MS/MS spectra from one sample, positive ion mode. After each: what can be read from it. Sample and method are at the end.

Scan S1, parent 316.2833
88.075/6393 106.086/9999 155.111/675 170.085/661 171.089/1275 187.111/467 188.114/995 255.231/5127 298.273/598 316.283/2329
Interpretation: [M+H]+ of C18H37NO3; probably N,N-bis(2-hydroxyethyl)tetradecanamide, CCCCCCCCCCCCCC(=O)N(CCO)CCO or a near isomer. tR 9.5 min.
Peak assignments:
  88.075 C4H10NO+
  106.086 C4H12NO2+
  255.231 C16H31O2+
  298.273 C18H36NO2+
  316.283 C18H38NO3+ precursor
Chance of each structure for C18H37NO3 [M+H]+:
  72% N,N-bis(2-hydroxyethyl)tetradecanamide, CCCCCCCCCCCCCC(=O)N(CCO)CCO
  28% none of these

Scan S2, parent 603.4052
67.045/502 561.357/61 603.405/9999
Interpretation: Ion formula C30H60NaO10+; adduct and structure open. This ion alone may not settle the call. tR 9.5 min.

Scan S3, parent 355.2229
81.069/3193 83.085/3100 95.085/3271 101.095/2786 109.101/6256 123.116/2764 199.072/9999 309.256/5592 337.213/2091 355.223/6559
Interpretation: Likely formula C16H35O6P ([M+H]+, ion C16H36O6P+). This scan alone may not settle the call. tR 9.5 min.
Peak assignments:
  81.069 C6H9+
  83.085 C6H11+
  95.085 C7H11+
  101.095 C6H13O+
  109.101 C8H13+
  123.116 C9H15+
  199.072 C6H16O5P+
  337.213 C16H34O5P+
  355.223 C16H36O6P+ precursor
Chance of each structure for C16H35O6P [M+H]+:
  7% CCCCCCCCCCCCOP(=O)(O)OCCOCCO (in silico)
  5% 2-(2-dodecoxyethoxy)ethyl dihydrogen phosphate, CCCCCCCCCCCCOCCOCCOP(=O)(O)O
  3% bis(2-hexoxyethyl) hydrogen phosphate, CCCCCCOCCOP(=O)(O)OCCOCCCCCC
  85% none of these

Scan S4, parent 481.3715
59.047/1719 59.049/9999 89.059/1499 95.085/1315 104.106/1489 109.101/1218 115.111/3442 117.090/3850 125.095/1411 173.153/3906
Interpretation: Likely formula C25H52O8 ([M+H]+, ion C25H53O8+). Likely class: Organooxygen compounds. tR 9.5 min.
Peak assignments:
  59.049 C3H7O+
  89.059 C4H9O2+
  95.085 C7H11+
  109.101 C8H13+
  115.111 C7H15O+
  117.090 C6H13O2+
  125.095 C8H13O+
  173.153 C10H21O2+

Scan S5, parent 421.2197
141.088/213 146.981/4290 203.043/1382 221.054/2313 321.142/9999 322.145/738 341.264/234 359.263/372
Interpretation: Ion formula probably C18H38NaO7S+. This scan alone may not settle the call. Some main peaks are unassigned, so the spectrum may be mixed. tR 9.6 min.

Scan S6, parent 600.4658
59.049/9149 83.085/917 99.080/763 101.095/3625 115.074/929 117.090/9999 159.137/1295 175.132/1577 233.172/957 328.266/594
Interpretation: Likely formula C30H62O10 ([M+NH4]+, ion C30H66NO10+). Likely class: Organooxygen compounds. tR 9.6 min.
Peak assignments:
  59.049 C3H7O+
  83.085 C6H11+
  99.080 C6H11O+
  101.095 C6H13O+
  115.074 C6H11O2+
  117.090 C6H13O2+
  159.137 C9H19O2+
  175.132 C9H19O3+

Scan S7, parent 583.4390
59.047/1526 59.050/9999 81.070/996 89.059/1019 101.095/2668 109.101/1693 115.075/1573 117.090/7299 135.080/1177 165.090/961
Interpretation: Likely formula C30H62O10 ([M+H]+, ion C30H63O10+). Likely class: Organooxygen compounds. tR 9.7 min.
Peak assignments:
  59.050 C3H7O+
  81.070 C6H9+
  89.059 C4H9O2+
  101.095 C6H13O+
  109.101 C8H13+
  115.075 C6H11O2+
  117.090 C6H13O2+
  135.080 C9H11O+
  165.090 C10H13O2+

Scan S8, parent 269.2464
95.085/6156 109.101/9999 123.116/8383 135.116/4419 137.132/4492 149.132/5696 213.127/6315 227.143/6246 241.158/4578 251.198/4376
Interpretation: Likely formula C17H32O2 ([M+H]+, ion C17H33O2+). tR 9.7 min.

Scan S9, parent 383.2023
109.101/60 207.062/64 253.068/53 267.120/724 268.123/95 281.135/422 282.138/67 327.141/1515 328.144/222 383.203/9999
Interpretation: [M+Na]+ of C18H32O7, probably Tributyl citrate, CCCCOC(=O)CC(O)(CC(=O)OCCCC)C(=O)OCCCC. Likely class: Carboxylic acids and derivatives. tR 9.7 min.
Peak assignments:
  207.062 C9H12NaO4+
  267.120 C12H20NaO5+
  281.135 C13H22NaO5+
  327.141 C14H24NaO7+
  383.203 C18H32NaO7+ precursor
Chance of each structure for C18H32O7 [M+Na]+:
  86% Tributyl citrate, CCCCOC(=O)CC(O)(CC(=O)OCCCC)C(=O)OCCCC
  6% tris(2-methylpropyl) 2-hydroxypropane-1,2,3-tricarboxylate, CC(C)COC(=O)CC(O)(CC(=O)OCC(C)C)C(=O)OCC(C)C
  8% none of these

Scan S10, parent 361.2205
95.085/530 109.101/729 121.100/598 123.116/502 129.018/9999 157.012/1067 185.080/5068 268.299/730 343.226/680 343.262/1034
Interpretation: [M+H]+ of C18H32O7; probably Tributyl citrate, CCCCOC(=O)CC(O)(CC(=O)OCCCC)C(=O)OCCCC or a near isomer. tR 9.7 min.
Peak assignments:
  95.085 C7H11+
  109.101 C8H13+
  121.100 C9H13+
  123.116 C9H15+
  129.018 C5H5O4+
  157.012 C6H5O5+
  185.080 C9H13O4+
Chance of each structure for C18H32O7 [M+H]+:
  44% Tributyl citrate, CCCCOC(=O)CC(O)(CC(=O)OCCCC)C(=O)OCCCC
  11% tris(2-methylpropyl) 2-hydroxypropane-1,2,3-tricarboxylate, CC(C)COC(=O)CC(O)(CC(=O)OCC(C)C)C(=O)OCC(C)C
  7% 5-hexoxy-3-hexoxycarbonyl-3-hydroxy-5-oxopentanoic acid, CCCCCCOC(=O)CC(O)(CC(=O)O)C(=O)OCCCCCC
  6% CCCCCCOC(=O)CC(O)(CC(=O)OCCCCCC)C(=O)O
  5% tributyl 1-hydroxypropane-1,2,3-tricarboxylate, CCCCOC(=O)CC(C(=O)OCCCC)C(O)C(=O)OCCCC
  27% none of these

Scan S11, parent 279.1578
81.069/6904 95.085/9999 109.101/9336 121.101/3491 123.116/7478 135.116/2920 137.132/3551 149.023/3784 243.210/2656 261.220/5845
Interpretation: Likely formula C16H22O4 ([M+H]+, ion C16H23O4+). tR 9.7 min.
Peak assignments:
  81.069 C6H9+
  95.085 C7H11+
  109.101 C8H13+
  121.101 C9H13+
  123.116 C9H15+
  135.116 C10H15+
  137.132 C10H17+
  149.023 C8H5O3+

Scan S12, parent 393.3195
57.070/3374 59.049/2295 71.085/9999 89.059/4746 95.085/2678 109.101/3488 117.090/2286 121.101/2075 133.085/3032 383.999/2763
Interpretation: Likely formula C21H44O6 ([M+H]+, ion C21H45O6+). tR 9.8 min.
Peak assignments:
  57.070 C4H9+
  59.049 C3H7O+
  71.085 C5H11+
  95.085 C7H11+
  109.101 C8H13+
  117.090 C6H13O2+
  121.101 C9H13+

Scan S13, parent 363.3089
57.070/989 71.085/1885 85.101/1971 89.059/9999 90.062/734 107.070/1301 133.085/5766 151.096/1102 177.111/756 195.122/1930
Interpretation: Tentatively 3,6,9,12-Tetraoxatetracosan-1-ol, CCCCCCCCCCCCOCCOCCOCCOCCO or a related isomer (C20H42O5, [M+H]+). Likely class: Organooxygen compounds. tR 9.8 min.
Peak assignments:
  57.070 C4H9+
  71.085 C5H11+
  85.101 C6H13+
  107.070 C4H11O3+
  151.096 C6H15O4+
  195.122 C8H19O5+
Chance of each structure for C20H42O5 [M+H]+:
  64% 3,6,9,12-Tetraoxatetracosan-1-ol, CCCCCCCCCCCCOCCOCCOCCOCCO
  36% none of these

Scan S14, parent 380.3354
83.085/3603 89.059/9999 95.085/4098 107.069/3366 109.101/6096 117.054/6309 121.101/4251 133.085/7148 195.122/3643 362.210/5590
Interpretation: Tentatively 3,6,9,12-Tetraoxatetracosan-1-ol, CCCCCCCCCCCCOCCOCCOCCOCCO or a related isomer (C20H42O5, [M+NH4]+). tR 9.9 min.
Peak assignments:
  83.085 C6H11+
  95.085 C7H11+
  107.069 C4H11O3+
  109.101 C8H13+
  117.054 C5H9O3+
  121.101 C9H13+
  195.122 C8H19O5+
Chance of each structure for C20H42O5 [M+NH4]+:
  52% 3,6,9,12-Tetraoxatetracosan-1-ol, CCCCCCCCCCCCOCCOCCOCCOCCO
  4% 1-[2-[2-(2-hydroxyethoxy)ethoxy]ethoxy]tetradecan-2-ol, CCCCCCCCCCCCC(O)COCCOCCOCCO
  44% none of these

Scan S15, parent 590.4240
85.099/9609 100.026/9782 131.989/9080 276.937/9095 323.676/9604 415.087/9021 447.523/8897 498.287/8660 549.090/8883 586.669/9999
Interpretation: Ion formula C31H60NO9+; adduct and structure open. This scan alone may not settle the call. tR 9.9 min.

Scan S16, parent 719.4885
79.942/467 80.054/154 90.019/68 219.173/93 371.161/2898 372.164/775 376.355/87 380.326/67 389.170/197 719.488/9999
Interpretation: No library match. Formula: undetermined. tR 10.0 min.

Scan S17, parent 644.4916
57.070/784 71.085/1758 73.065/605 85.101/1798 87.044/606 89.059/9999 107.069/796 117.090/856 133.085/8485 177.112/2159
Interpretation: Tentatively CCCCCCCCCCCCOCCOCCOCCOCCOCCOCCOCCOCCOCCOCCO or a related isomer (C32H66O11, [M+NH4]+). Likely class: Organooxygen compounds. tR 10.1 min.
Peak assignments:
  57.070 C4H9+
  71.085 C5H11+
  73.065 C4H9O+
  85.101 C6H13+
  87.044 C4H7O2+
  89.059 C4H9O2+
  107.069 C4H11O3+
  117.090 C6H13O2+
  133.085 C6H13O3+
  177.112 C8H17O4+
Chance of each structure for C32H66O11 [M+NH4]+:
  51% CCCCCCCCCCCCOCCOCCOCCOCCOCCOCCOCCOCCOCCOCCO
  49% none of these

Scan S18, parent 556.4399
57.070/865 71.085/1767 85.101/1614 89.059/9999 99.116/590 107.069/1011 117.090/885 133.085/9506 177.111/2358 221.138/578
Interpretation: [M+NH4]+ of C28H58O9; probably Octaethylene glycol monododecyl ether, CCCCCCCCCCCCOCCOCCOCCOCCOCCOCCOCCOCCO or a near isomer. Likely class: Organooxygen compounds. tR 10.1 min.
Peak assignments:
  57.070 C4H9+
  71.085 C5H11+
  85.101 C6H13+
  89.059 C4H9O2+
  99.116 C7H15+
  107.069 C4H11O3+
  117.090 C6H13O2+
  133.085 C6H13O3+
  177.111 C8H17O4+
Chance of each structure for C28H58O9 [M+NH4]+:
  72% Octaethylene glycol monododecyl ether, CCCCCCCCCCCCOCCOCCOCCOCCOCCOCCOCCOCCO
  28% none of these

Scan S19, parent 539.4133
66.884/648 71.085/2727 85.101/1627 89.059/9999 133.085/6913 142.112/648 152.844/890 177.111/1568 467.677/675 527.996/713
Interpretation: Tentatively Octaethylene glycol monododecyl ether, CCCCCCCCCCCCOCCOCCOCCOCCOCCOCCOCCOCCO or a related isomer (C28H58O9, [M+H]+). Likely class: Organooxygen compounds. tR 10.1 min.
Peak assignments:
  71.085 C5H11+
  85.101 C6H13+
  89.059 C4H9O2+
  133.085 C6H13O3+
  177.111 C8H17O4+
Chance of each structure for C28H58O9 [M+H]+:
  69% Octaethylene glycol monododecyl ether, CCCCCCCCCCCCOCCOCCOCCOCCOCCOCCOCCOCCO
  31% none of these

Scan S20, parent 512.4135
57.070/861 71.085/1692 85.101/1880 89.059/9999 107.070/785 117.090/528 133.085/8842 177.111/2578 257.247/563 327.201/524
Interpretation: Tentatively Dodecylheptaglycol, CCCCCCCCCCCCOCCOCCOCCOCCOCCOCCOCCO or a related isomer (C26H54O8, [M+NH4]+). Likely class: Organooxygen compounds. tR 10.1 min.
Peak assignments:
  57.070 C4H9+
  71.085 C5H11+
  85.101 C6H13+
  89.059 C4H9O2+
  107.070 C4H11O3+
  117.090 C6H13O2+
  133.085 C6H13O3+
  177.111 C8H17O4+
  327.201 C14H31O8+
Chance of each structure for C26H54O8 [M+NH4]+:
  68% Dodecylheptaglycol, CCCCCCCCCCCCOCCOCCOCCOCCOCCOCCOCCO
  32% none of these

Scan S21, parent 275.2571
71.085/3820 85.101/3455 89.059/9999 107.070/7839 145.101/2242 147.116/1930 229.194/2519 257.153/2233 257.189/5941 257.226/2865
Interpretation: Tentatively 2-(2-dodecoxyethoxy)ethanol, CCCCCCCCCCCCOCCOCCO or a related isomer (C16H34O3, [M+H]+). tR 10.2 min.

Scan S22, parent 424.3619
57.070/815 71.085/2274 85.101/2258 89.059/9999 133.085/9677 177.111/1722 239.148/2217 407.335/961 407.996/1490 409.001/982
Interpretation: Tentatively Laureth-5, CCCCCCCCCCCCOCCOCCOCCOCCOCCO or a related isomer (C22H46O6, [M+NH4]+). Likely class: Organooxygen compounds. tR 10.2 min.
Peak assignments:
  57.070 C4H9+
  71.085 C5H11+
  85.101 C6H13+
  239.148 C10H23O6+
  407.335 C22H47O6+
Chance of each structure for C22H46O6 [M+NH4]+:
  66% Laureth-5, CCCCCCCCCCCCOCCOCCOCCOCCOCCO
  7% CCCCCC(C)CCCCCOCCOCCOCCOCCOCCO
  6% CCCCCCCCC(C)CCOCCOCCOCCOCCOCCO
  3% CCCCCCC(C)CCCCOCCOCCOCCOCCOCCO
  18% none of these

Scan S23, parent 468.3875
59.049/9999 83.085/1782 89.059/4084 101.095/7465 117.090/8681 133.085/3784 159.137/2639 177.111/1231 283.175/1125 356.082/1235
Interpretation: Likely formula C24H50O7 ([M+NH4]+, ion C24H54NO7+). tR 10.2 min.
Peak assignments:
  59.049 C3H7O+
  83.085 C6H11+
  101.095 C6H13O+
  117.090 C6H13O2+
  159.137 C9H19O2+
  283.175 C12H27O7+

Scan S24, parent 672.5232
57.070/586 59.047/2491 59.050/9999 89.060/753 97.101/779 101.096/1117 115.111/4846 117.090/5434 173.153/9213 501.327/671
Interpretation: Likely formula C34H70O11 ([M+NH4]+, ion C34H74NO11+). Likely class: Organooxygen compounds. tR 10.3 min.
Peak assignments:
  57.070 C4H9+
  59.050 C3H7O+
  89.060 C4H9O2+
  97.101 C7H13+
  101.096 C6H13O+
  115.111 C7H15O+
  117.090 C6H13O2+
  173.153 C10H21O2+
Chance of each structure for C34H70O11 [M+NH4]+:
  23% CCCCOC(C)COC(C)COC(C)COC(C)COC(C)COC(C)COC(C)COC(C)COC(C)COC(C)CO
  15% CCCCOCC(C)OCC(C)OCC(C)OCC(C)OCC(C)OCC(C)OCC(C)OCC(C)OCC(C)OCC(C)O (in silico)
  62% none of these

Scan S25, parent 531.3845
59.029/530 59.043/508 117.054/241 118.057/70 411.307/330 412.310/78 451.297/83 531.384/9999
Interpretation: Ion formula probably C27H56NaO8+. This ion alone may not settle the call. tR 10.3 min.

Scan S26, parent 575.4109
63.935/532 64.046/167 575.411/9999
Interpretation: Ion formula C29H60NaO9+; adduct and structure open. This ion alone may not settle the call. tR 10.4 min.

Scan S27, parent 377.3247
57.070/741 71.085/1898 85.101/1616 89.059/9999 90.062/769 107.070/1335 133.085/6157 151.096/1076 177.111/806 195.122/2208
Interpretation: Tentatively 2-[2-[2-(2-tridecoxyethoxy)ethoxy]ethoxy]ethanol, CCCCCCCCCCCCCOCCOCCOCCOCCO or a related isomer (C21H44O5, [M+H]+). Likely class: Organooxygen compounds. tR 10.5 min.
Peak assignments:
  57.070 C4H9+
  71.085 C5H11+
  85.101 C6H13+
  107.070 C4H11O3+
  151.096 C6H15O4+
  195.122 C8H19O5+
Chance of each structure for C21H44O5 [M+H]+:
  57% 2-[2-[2-(2-tridecoxyethoxy)ethoxy]ethoxy]ethanol, CCCCCCCCCCCCCOCCOCCOCCOCCO
  43% none of these

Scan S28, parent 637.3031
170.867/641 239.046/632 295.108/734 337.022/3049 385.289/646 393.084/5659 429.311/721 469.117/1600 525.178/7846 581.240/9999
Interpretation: Tentatively CC(C)(C)c1ccc(OP2(=O)OCC3(CO2)COP(=O)(Oc2ccc(C(C)(C)C)cc2C(C)(C)C)OC3)c(C(C)(C)C)c1 (C33H50O8P2, [M+H]+). This scan alone may not settle the call. tR 10.5 min.
Peak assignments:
  239.046 C11H12O4P+
  295.108 C15H20O4P+
  337.022 C11H15O8P2+
  393.084 C15H23O8P2+
  429.311 C24H46O4P+
  525.178 C25H35O8P2+
  581.240 C29H43O8P2+
Chance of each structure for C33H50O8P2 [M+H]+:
  60% CC(C)(C)c1ccc(OP2(=O)OCC3(CO2)COP(=O)(Oc2ccc(C(C)(C)C)cc2C(C)(C)C)OC3)c(C(C)(C)C)c1
  40% none of these

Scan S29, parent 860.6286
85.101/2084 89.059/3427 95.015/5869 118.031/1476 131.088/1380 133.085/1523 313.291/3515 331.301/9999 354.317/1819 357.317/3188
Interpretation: Ion formula probably C43H90NO15+. This spectrum alone may not be enough to confirm it. tR 10.5 min.

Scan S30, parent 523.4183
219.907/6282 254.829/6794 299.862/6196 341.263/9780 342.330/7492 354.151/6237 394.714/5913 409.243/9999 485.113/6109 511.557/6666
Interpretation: Ion formula probably C28H59O8+. This scan alone may not settle the call. tR 10.5 min.

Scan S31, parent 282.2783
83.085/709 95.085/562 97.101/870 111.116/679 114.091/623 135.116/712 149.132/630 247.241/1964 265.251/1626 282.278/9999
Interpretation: A weak lead: FA 18:1 amide, C18H35NO, [M+H]+. tR 10.6 min.
Peak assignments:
  83.085 C6H11+
  95.085 C7H11+
  97.101 C7H13+
  111.116 C8H15+
  114.091 C6H12NO+
  135.116 C10H15+
  149.132 C11H17+
  247.241 C18H31+
  265.251 C18H33O+
  282.278 C18H36NO+ precursor

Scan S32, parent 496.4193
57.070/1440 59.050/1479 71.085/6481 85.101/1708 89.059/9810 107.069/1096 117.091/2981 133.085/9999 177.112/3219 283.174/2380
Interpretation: Tentatively 3,6,9,12,15,18-Hexaoxadotriacontan-1-ol, CCCCCCCCCCCCCCOCCOCCOCCOCCOCCOCCO or a related isomer (C26H54O7, [M+NH4]+). Likely class: Organooxygen compounds. tR 10.6 min.
Peak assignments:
  57.070 C4H9+
  59.050 C3H7O+
  71.085 C5H11+
  85.101 C6H13+
  107.069 C4H11O3+
  117.091 C6H13O2+
  283.174 C12H27O7+
Chance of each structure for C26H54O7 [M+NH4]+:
  34% 3,6,9,12,15,18-Hexaoxadotriacontan-1-ol, CCCCCCCCCCCCCCOCCOCCOCCOCCOCCOCCO
  3% CCCCCCCCCCCCCOCC(C)OCCOCCOCCOCCOCCO (in silico)
  3% CCCCCCCCCCCCC(C)OCCOCCOCCOCCOCCOCCO (in silico)
  60% none of these

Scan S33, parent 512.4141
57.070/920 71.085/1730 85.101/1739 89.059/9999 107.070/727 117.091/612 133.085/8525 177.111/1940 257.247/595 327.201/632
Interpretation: Tentatively Dodecylheptaglycol, CCCCCCCCCCCCOCCOCCOCCOCCOCCOCCOCCO or a related isomer (C26H54O8, [M+NH4]+). Likely class: Organooxygen compounds. tR 10.7 min.
Peak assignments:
  57.070 C4H9+
  71.085 C5H11+
  85.101 C6H13+
  89.059 C4H9O2+
  107.070 C4H11O3+
  117.091 C6H13O2+
  133.085 C6H13O3+
  177.111 C8H17O4+
  257.247 C16H33O2+
  327.201 C14H31O8+
Chance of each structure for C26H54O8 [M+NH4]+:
  68% Dodecylheptaglycol, CCCCCCCCCCCCOCCOCCOCCOCCOCCOCCOCCO
  32% none of these

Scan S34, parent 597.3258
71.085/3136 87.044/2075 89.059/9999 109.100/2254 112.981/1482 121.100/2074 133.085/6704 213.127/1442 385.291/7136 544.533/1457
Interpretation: Tentatively CCCCCCCCCCCCOCCOCCOCCOCCOCCOCCOCCOS(=O)(=O)O or a related isomer (C26H54O11S, [M+Na]+). This ion alone may not settle the call. tR 10.7 min.
Peak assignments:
  71.085 C5H11+
  87.044 C4H7O2+
  89.059 C4H9O2+
  109.100 C8H13+
  121.100 C9H13+
  133.085 C6H13O3+
  385.291 C20H42NaO5+

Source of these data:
Source given for the study: environmental samples
Mass spectrometer: LTQ Orbitrap Elite
Material: sea spray aerosol on filter
Dataset: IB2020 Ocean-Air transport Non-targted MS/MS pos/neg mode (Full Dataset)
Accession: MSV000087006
